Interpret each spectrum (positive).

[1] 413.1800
1. 149.0603[100] <C9H9O2+>
2. 89.0599[28]
3. 150.0640[19]
4. 203.0927[17] <C10H11N4O+>
5. 247.1169[12]
6. 193.0822[10] <C6H13N2O5+>
7. 105.0325[9] <C7H5O+>
8. 115.0370[9]
9. 307.1131[9]
10. 175.1113[9] <C12H15O+>
11. 295.1582[9]
12. 411.2007[8]
13. 117.0676[7]
14. 211.0983[6] <C12H11N4+>
15. 411.1034[6]
16. 411.2321[6]
17. 89.0463[6]
18. 185.0491[6]
19. 375.2761[5]
20. 399.8329[5]
21. 410.7245[5]
22. 154.9456[5]
23. 174.1527[5]
24. 217.1673[5]
25. 313.1215[5]
26. 359.2160[5]
27. 176.0435[4]
28. 249.0868[4] <C12H13N2O4+>
29. 315.1634[4]
30. 245.1599[4]
31. 353.1760[4]
32. 157.0993[4]
33. 347.2205[4]
34. 212.9944[4]
35. 235.1299[4]
36. 305.1852[4]
ID: Best ion formula, uncertain: C21H25N4O5+. A better scan would help confirm this. Estimated probability 0.76. Retention 246 s.

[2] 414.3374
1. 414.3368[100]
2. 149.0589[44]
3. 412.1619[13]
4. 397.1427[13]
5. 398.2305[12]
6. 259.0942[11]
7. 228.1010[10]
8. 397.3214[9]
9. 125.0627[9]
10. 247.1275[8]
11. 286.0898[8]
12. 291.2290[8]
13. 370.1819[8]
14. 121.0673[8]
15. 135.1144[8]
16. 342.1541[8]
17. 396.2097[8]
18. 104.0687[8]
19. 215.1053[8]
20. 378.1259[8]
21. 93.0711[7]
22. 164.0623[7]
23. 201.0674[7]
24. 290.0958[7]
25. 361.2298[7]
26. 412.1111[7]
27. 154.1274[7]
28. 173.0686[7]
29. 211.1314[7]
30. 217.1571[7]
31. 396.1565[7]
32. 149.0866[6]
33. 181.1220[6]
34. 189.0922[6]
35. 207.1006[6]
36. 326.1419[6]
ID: Best ion formula, uncertain: C27H44NO2+. Retention 232 s.

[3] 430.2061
1. 149.0596[100] <C9H9O2+>
2. 307.1198[59]
3. 89.0589[37] <C4H9O2+>
4. 203.0931[29] <C12H13NO2+•>
5. 115.0405[25]
6. 193.0841[25]
7. 308.1223[23]
8. 295.1518[22]
9. 413.1806[22] <C20H29O9+ (loss of NH3)>
10. 235.1335[19] <C14H19O3+>
11. 150.0646[16]
12. 175.1120[15] <C12H15O+>
13. 113.0625[14]
14. 414.3412[14]
15. 428.2784[13]
16. 247.1133[13]
17. 204.0940[11]
18. 296.1625[9]
19. 194.0723[9]
20. 165.0642[9]
21. 351.1489[9]
22. 268.0621[9]
23. 355.1830[8]
24. 123.0811[8] <C8H11O+>
25. 211.0949[8]
26. 133.1056[8]
27. 125.1020[7]
28. 407.0522[7]
29. 171.1209[6]
30. 177.1613[6]
31. 348.2908[6]
32. 415.3010[6]
33. 251.1414[6]
34. 357.2498[6]
35. 428.2351[6]
36. 229.1367[6]
ID: Composition C20H32NO9+; not identified further. Class: Benzene and substituted derivatives. A better scan would help confirm this. Estimated probability 0.92. Retention 246 s.

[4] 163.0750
1. 163.0756[100] <C10H11O2+ precursor>
2. 105.0329[68] <C7H5O+ (loss of C3H6O)>
3. 135.0424[4]
4. 106.0370[3]
5. 154.0404[2]
6. 77.0339[2]
7. 117.0729[2]
8. 105.0092[2]
9. 145.0985[2]
ID: Composition C10H11O2+; not identified further. A better scan would help confirm this. Estimated probability 0.96. Retention 230 s.
Structure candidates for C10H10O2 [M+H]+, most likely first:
  37% Benzoylacetone, CC(=O)CC(=O)c1ccccc1
  16% Allyl benzoate, C=CCOC(=O)c1ccccc1
  47% none of these

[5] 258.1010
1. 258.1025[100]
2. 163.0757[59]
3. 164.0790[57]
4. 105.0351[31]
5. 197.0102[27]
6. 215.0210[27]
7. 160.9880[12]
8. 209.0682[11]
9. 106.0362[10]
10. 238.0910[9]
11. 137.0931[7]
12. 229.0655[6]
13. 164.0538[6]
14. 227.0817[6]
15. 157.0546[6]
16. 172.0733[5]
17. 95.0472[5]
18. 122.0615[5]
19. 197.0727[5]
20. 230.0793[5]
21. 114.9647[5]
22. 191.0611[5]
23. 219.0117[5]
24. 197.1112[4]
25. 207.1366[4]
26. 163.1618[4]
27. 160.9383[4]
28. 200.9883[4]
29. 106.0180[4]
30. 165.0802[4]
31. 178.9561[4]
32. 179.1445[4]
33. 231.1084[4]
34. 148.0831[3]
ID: Reads as calcium adduct ion (CaC10H20NO4+). Estimated probability 0.52. Retention 235 s.

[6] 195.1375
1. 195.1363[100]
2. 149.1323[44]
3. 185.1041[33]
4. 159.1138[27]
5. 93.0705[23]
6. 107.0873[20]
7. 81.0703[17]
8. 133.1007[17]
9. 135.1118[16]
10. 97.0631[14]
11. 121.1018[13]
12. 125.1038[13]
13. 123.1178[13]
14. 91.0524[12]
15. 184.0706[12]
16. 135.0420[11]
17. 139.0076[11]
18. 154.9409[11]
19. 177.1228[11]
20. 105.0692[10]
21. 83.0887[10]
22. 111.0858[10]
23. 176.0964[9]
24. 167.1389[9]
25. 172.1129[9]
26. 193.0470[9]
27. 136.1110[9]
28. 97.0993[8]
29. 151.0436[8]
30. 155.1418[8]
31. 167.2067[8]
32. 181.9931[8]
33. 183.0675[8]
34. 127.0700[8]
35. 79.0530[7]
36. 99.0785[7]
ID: Precursor loses CH2O2 to 149.1323. Fragments with one fitting formula: 149.1323 C11H17+, 133.1007 C10H13+, 121.1018 C9H13+, 105.0692 C8H9+, 93.0705 C7H9+, 81.0703 C6H9+. Retention 241 s.

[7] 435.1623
1. 435.1627[100] <C20H28NaO9+ precursor>
2. 235.1325[4] <C14H19O3+>
3. 377.1613[2] <C20H25O7+ (loss of H3NaO2)>
4. 433.2556[2]
5. 175.1104[1]
6. 133.1033[1]
7. 176.1145[1]
8. 142.0759[1]
9. 317.1479[1]
10. 225.0771[1]
11. 236.1366[1]
12. 414.3337[1]
ID: Best ion formula, uncertain: C20H28NaO9+. A better scan would help confirm this. Estimated probability 0.79. Retention 246 s.

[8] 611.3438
1. 180.1025[100] <C10H14NO2+>
2. 305.1859[42] <C17H25N2O3+>
3. 609.3324[38]
4. 303.1698[29] <C17H23N2O3+>
5. 611.3431[29] <C33H47N4O7+ precursor>
6. 164.0675[21]
7. 304.1684[16] <C21H22NO+>
8. 181.1043[14]
9. 484.2453[13]
10. 487.2758[10]
11. 182.0823[8]
12. 306.1898[7]
13. 301.1537[7] <C17H21N2O3+>
14. 485.2427[7] <C30H33N2O4+>
15. 138.0913[6] <C8H12NO+>
16. 337.1034[6] <C15H17N2O7+>
17. 317.1517[5]
18. 609.2821[5]
19. 199.1188[5] <C8H15N4O2+>
20. 370.2424[5]
21. 359.1906[5] <C15H27N4O6+>
22. 486.2712[5]
23. 124.0058[5]
24. 293.1843[5] <C16H25N2O3+>
25. 365.1471[5]
26. 488.2862[5]
27. 181.0491[5] <C9H9O4+>
28. 355.2932[5]
29. 398.2294[5] <C19H32N3O6+>
30. 421.1353[5]
31. 437.1828[5] <C23H25N4O5+>
32. 608.7116[5]
33. 136.0756[4] <C8H10NO+>
34. 264.1290[4]
35. 275.1004[4]
36. 371.0711[4]
ID: Likely formula C33H46N4O7 ([M+H]+, ion C33H47N4O7+). Class: Tetrapyrroles and derivatives. A better scan would help confirm this. Estimated probability 0.80. Retention 231 s.

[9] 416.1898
1. 149.0586[100]
2. 414.3374[52]
3. 189.0750[32] <C8H13O5+>
4. 89.0566[21]
5. 399.1594[13]
6. 293.1004[13] <C13H15N3O5+•>
7. 150.0630[9]
8. 173.0616[8]
9. 416.1841[8]
10. 233.1042[8] <C11H13N4O2+>
11. 127.0764[7]
12. 261.1038[7]
13. 112.0754[6] <C6H10NO+>
14. 179.1066[6] <C11H15O2+>
15. 370.1370[6]
16. 124.0718[6]
17. 233.0747[6]
18. 255.2162[6]
19. 123.0886[5]
20. 254.1825[5]
21. 409.1837[5]
22. 107.0504[5]
23. 150.0305[5] <C6H4N3O2+>
24. 178.9816[5]
25. 231.9927[5]
26. 370.2271[5]
27. 398.4862[5]
28. 408.1347[5]
29. 181.1254[5]
30. 225.0829[5]
31. 235.1778[5]
32. 295.1683[5]
33. 116.0698[5] <C5H10NO2+>
34. 251.0986[5]
35. 369.1914[5]
36. 399.2655[5]
ID: Best ion formula, uncertain: C20H26N5O5+. A better scan would help confirm this. Estimated probability 0.76. Retention 231 s.

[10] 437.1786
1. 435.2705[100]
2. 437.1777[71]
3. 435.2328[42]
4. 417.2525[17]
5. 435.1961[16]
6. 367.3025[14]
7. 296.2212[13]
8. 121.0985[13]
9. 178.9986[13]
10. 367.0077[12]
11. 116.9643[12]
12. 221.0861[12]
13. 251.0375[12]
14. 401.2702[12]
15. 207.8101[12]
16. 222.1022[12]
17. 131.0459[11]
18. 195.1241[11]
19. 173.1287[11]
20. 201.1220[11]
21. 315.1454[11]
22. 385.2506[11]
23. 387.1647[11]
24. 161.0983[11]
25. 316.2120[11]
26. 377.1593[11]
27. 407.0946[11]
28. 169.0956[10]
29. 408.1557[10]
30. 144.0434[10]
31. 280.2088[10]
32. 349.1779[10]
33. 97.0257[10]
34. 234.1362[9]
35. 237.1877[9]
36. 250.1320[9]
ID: Best ion formula, uncertain: C20H30NaO9+. A better scan would help confirm this. Some main peaks are unassigned, so the spectrum may be mixed. Retention 244 s.

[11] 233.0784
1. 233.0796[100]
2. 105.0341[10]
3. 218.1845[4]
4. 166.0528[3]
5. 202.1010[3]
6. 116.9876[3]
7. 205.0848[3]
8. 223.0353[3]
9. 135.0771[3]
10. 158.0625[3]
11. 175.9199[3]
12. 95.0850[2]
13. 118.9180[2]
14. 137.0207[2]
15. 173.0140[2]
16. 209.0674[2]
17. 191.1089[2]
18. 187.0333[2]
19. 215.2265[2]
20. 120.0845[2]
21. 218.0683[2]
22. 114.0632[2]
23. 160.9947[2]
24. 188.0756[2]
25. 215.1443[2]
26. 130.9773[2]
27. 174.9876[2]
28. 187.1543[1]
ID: Best ion formula, uncertain: C11H14NaO4+. Retention 244 s.

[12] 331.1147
1. 331.1150[100] <C16H20NaO6+ precursor>
2. 149.0597[99] <C9H9O2+>
3. 150.0612[9]
4. 105.0325[7] <C7H5O+>
5. 223.0616[3]
6. 83.0479[3]
7. 314.2756[3]
8. 307.1615[2]
9. 314.2469[2]
10. 139.9766[2]
11. 151.0693[2]
12. 203.1098[2]
ID: Best ion formula, uncertain: C16H20NaO6+. A better scan would help confirm this. Estimated probability 0.84. Retention 247 s.

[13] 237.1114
1. 163.0749[100] <C10H11O2+ (loss of C3H6O2)>
2. 115.0741[81]
3. 105.0328[36] <C7H5O+>
4. 97.0645[22] <C6H9O+>
5. 97.1001[10]
6. 227.0639[9]
7. 127.0726[6]
8. 209.0463[6]
9. 128.0478[4]
10. 117.0913[4] <C6H13O2+>
11. 168.9803[4]
12. 197.0076[4]
13. 177.0891[4]
14. 123.0113[3]
15. 123.0638[3]
16. 177.0042[3]
17. 219.1006[3]
18. 234.0607[3]
19. 91.0534[3]
20. 164.0827[3]
21. 207.0508[3]
ID: Likely formula C13H16O4 ([M+H]+, ion C13H17O4+). Class: Benzene and substituted derivatives. A better scan would help confirm this. Estimated probability 0.89. Retention 248 s.

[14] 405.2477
1. 217.1426[100] <C11H21O4+>
2. 387.2370[67] <C20H35O7+ (loss of H2O)>
3. 245.1386[64] <C12H21O5+>
4. 171.1036[38]
5. 218.1434[35]
6. 125.0936[31]
7. 227.1285[30] <C12H19O4+>
8. 369.2347[20]
9. 189.1112[19] <C9H17O4+>
10. 83.0856[18] <C6H11+>
11. 107.0853[16] <C8H11+>
12. 215.0283[16]
13. 246.1431[13]
14. 285.0603[12]
15. 385.1312[11]
16. 149.0992[11]
17. 403.2220[11]
18. 126.1002[10]
19. 143.1029[10]
20. 295.1786[10]
21. 315.2133[9]
22. 259.1074[8]
23. 94.0642[8]
24. 275.1344[8]
25. 310.1358[8]
26. 393.7295[8]
27. 93.0735[8]
28. 196.1063[8]
29. 390.1532[8]
30. 247.1442[7]
31. 250.1597[7]
32. 258.0931[7]
33. 261.1036[7]
34. 281.1398[7]
35. 113.0751[7]
36. 265.0798[7]
ID: Best ion formula, uncertain: C20H37O8+. Estimated probability 0.59. Retention 240 s.

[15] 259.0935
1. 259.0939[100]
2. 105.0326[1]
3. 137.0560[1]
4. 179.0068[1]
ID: Best ion formula, uncertain: C13H16NaO4+. Retention 248 s.

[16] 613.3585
1. 180.1019[100] <C10H14NO2+>
2. 305.1853[30] <C17H25N2O3+>
3. 613.3519[13]
4. 181.1043[12]
5. 611.3489[7]
6. 306.1891[3]
7. 120.0806[3]
8. 126.0949[2]
9. 375.1683[2]
ID: Best ion formula, uncertain: C33H49N4O7+. Estimated probability 0.70. Retention 240 s.

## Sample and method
Sample origin: Homo sapiens
Acquired on: maXis
Study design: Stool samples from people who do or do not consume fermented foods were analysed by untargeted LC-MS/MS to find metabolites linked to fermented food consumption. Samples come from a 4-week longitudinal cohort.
Run details: material: feces
Dataset: Danone fermentation study
Tags: fecal, fermentation, fermented foods
